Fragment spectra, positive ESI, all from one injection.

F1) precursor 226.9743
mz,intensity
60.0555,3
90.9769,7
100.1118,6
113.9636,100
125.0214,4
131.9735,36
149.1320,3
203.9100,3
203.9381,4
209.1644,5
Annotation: Likely inorganic or metal-containing ion. Confidence 0.80. Observed at 4.5 min.

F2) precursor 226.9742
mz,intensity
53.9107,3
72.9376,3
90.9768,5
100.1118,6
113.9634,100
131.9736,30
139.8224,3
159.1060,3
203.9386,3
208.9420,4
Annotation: Likely inorganic or metal-containing ion. Confidence 0.80. Observed at 5.3 min.

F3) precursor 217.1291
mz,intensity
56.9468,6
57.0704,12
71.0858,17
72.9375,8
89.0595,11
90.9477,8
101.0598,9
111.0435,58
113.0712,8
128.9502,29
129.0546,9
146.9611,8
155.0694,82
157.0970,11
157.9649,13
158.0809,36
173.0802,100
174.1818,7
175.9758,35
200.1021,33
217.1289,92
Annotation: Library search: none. No formula scored well. Small ions: 158.0809 C7H12NO3+, 157.0970 C7H13N2O2+, 113.0712 C5H9N2O+. Observed at 8.5 min.

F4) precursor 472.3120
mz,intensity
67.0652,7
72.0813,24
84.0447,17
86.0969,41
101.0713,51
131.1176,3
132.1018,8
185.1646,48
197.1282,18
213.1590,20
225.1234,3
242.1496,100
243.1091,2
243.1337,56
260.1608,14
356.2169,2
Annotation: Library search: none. Tentative formulas, best first: C25H43N3NaO4+ (84% of fragment height). Small ions: 132.1018 C6H14NO2+, 101.0713 C4H9N2O+, 86.0969 C5H12N+, 84.0447 C4H6NO+. Observed at 10.9 min.

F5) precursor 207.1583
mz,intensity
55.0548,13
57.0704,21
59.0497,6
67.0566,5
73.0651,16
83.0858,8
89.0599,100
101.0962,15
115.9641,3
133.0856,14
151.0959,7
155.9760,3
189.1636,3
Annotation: Fragments: 89.0599 C4H9O2+, 73.0651 C4H9O+, 57.0704 C4H9+. Likely Triethylene glycol monobutyl ether, CCCCOCCOCCOCCO (C10H22O4, [M+H]+). Likely class: Organooxygen compounds. Confidence 0.71. Observed at 11.5 min.
Chance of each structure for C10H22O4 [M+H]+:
  Triethylene glycol monobutyl ether, CCCCOCCOCCOCCO, p=71%
  something else, p=29%

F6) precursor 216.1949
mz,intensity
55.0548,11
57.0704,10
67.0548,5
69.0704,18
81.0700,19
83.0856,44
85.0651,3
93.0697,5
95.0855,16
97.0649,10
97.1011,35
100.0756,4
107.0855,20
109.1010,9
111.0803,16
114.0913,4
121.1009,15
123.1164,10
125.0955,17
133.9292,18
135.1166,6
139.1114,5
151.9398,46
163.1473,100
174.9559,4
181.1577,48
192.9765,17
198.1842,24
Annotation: Assigned ions: 181.1577 C12H21O+, 163.1473 C12H19+, 83.0856 C6H11+. Likely formula C12H25NO2 ([M+H]+, ion C12H26NO2+). Confidence 0.86. Observed at 13.4 min.
Chance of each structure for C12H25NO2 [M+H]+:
  12-hydroxydodecanamide, NC(=O)CCCCCCCCCCCO, p=16%
  12-Aminododecanoic acid, NCCCCCCCCCCCC(=O)O, p=4%
  something else, p=80%

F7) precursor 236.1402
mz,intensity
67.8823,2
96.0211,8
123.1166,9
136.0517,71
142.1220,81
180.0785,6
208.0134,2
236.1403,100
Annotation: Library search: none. No formula scored well. Small ions: 142.1220 C8H16NO+, 123.1166 C9H15+. Observed at 13.5 min.

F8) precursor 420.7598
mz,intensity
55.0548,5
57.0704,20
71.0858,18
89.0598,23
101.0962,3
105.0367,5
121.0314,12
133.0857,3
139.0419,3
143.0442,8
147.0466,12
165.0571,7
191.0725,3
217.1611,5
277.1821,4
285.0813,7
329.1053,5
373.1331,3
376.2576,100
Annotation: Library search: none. No formula scored well. Small ions: 89.0598 C4H9O2+, 71.0858 C5H11+. Observed at 17.3 min.

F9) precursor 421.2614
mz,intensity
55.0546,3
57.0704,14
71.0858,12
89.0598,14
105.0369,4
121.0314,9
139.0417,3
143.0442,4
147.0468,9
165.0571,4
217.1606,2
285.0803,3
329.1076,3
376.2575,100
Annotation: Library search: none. No formula scored well. Small ions: 89.0598 C4H9O2+, 71.0858 C5H11+. Observed at 17.3 min.

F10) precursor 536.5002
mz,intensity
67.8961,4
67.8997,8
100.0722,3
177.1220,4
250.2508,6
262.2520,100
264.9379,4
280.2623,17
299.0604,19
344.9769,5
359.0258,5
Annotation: Ion formula probably C34H66NO3+. This spectrum alone may not be enough to confirm it. Confidence 0.74. Observed at 17.3 min.

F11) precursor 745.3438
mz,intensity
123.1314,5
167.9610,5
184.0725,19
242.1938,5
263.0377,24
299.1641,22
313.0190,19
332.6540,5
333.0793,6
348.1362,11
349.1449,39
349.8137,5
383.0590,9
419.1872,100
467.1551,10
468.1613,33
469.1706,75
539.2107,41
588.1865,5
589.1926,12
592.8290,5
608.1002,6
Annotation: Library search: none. Tentative formulas, best first: C36H57O14S+ (86% of fragment height). Observed at 18.0 min.

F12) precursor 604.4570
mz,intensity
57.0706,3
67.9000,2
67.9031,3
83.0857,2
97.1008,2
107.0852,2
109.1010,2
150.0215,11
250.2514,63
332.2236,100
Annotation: Main product ions: 332.2236 C17H34NO3S+, 250.2514 C17H32N+. Likely formula C33H65NO6S ([M+H]+, ion C33H66NO6S+). Likely class: Fatty Acyls. Confidence 0.89. Observed at 18.4 min.
Chance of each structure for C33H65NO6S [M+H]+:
  CC(C)CCCCCCCCCC=CC(O)C(CS(=O)(=O)O)NC(=O)C(O)CCCCCCCCCCCC(C)C (in silico), p=19%
  CCCCCCCCCCCCC=CC(O)C(CS(=O)(=O)O)NC(=O)C(O)CCCCCCCCCCCCCC, p=7%
  something else, p=74%

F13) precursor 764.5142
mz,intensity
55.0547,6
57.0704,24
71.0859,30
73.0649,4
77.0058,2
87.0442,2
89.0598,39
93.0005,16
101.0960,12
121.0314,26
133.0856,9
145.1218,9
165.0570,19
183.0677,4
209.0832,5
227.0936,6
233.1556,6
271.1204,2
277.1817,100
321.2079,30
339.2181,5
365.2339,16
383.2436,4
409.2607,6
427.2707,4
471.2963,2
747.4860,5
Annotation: Fragments: 365.2339 C18H37O5S+, 121.0314 C4H9O2S+, 93.0005 C2H5O2S+, 89.0598 C4H9O2+, 71.0859 C5H11+, 57.0704 C4H9+. Ion formula probably C36H78NO13S+. Confidence 0.51. Observed at 18.8 min.

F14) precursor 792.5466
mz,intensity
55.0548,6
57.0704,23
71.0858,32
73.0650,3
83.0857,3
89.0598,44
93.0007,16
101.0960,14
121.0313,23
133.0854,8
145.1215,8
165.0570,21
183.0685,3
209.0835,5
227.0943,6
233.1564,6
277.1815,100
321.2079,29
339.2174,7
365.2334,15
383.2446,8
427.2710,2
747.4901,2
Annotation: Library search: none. No formula scored well. Small ions: 133.0854 C6H13O3+, 101.0960 C6H13O+, 89.0598 C4H9O2+, 71.0858 C5H11+, 57.0704 C4H9+. Observed at 18.8 min.

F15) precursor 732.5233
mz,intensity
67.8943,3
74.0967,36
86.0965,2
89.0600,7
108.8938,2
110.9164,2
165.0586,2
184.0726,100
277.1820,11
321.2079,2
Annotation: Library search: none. No formula scored well. Small ions: 89.0600 C4H9O2+, 74.0967 C4H12N+. Observed at 19.1 min.

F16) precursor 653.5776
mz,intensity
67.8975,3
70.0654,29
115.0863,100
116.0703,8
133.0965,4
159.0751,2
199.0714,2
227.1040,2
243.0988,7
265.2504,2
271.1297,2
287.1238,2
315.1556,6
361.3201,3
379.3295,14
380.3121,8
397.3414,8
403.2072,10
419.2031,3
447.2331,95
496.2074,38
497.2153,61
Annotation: Ion formula probably C39H77N2O5+. A better scan would help confirm this. Some main peaks are unassigned, so the spectrum may be mixed. Observed at 19.2 min.

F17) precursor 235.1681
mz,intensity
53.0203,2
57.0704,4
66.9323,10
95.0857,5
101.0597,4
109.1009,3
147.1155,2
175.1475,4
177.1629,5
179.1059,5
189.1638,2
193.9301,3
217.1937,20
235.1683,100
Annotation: Assigned ions: 177.1629 C13H21+, 95.0857 C7H11+. Ion formula C15H23O2+; adduct and structure open. Observed at 19.4 min.

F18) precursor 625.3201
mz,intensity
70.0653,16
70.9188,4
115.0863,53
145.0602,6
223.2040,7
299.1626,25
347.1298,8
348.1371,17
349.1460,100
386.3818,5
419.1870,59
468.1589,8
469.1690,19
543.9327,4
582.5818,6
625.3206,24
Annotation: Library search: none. No formula scored well. Small ions: 145.0602 C5H9N2O3+, 115.0863 C5H11N2O+, 70.0653 C4H8N+. Observed at 19.5 min.

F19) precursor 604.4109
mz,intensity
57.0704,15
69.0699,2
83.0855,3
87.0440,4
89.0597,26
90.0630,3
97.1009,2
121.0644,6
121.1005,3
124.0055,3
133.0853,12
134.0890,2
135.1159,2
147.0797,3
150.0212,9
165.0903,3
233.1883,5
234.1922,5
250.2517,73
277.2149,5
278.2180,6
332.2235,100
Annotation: Ion formula probably C32H59O10+. The selected precursor is its M+1 isotope peak. Observed at 20.1 min.

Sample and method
Organism: Exiguobacterium oxidotolerans
Instrument: Q Exactive Plus
Preparation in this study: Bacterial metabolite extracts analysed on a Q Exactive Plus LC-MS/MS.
Setting: Wadden Sea isolate
Material: bacterial metabolite extract
Data set: microbeMASST submission MPI Bremen
